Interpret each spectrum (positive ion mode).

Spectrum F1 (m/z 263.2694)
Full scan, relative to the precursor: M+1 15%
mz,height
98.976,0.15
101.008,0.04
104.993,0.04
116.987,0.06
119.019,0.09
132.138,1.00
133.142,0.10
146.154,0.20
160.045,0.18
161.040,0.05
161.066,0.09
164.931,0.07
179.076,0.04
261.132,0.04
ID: Best ion formula, uncertain: C14H35N2O2+. Another ion of the same compound would help confirm this. RT 4.6 min. CE 30.
Fragment ions: 146.154 = C8H20NO+; 132.138 = C7H18NO+

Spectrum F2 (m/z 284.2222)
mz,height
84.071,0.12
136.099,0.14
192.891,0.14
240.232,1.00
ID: Best ion formula, uncertain: C16H30NO3+. The spectrum may be mixed. RT 4.6 min. CE 30.

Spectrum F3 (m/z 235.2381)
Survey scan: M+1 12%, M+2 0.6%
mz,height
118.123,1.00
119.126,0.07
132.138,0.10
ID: Best ion formula, uncertain: C12H31N2O2+. The call may need more than this one scan. RT 4.6 min. CE 30.
Fragment ions: 132.138 = C7H18NO+; 118.123 = C6H16NO+

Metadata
Species: Homo sapiens
Instrument: Thermo Q Exactive Orbitrap
Strain: THP1
Material: cultured cells
Genotype: IFITM3 overexpression
Sample: chromatography: Reversed phase; ACQUITY UPLC HSS T3 (150 x 2.1mm,1.8um); group: THP1 Oe-IFITM3
Dataset: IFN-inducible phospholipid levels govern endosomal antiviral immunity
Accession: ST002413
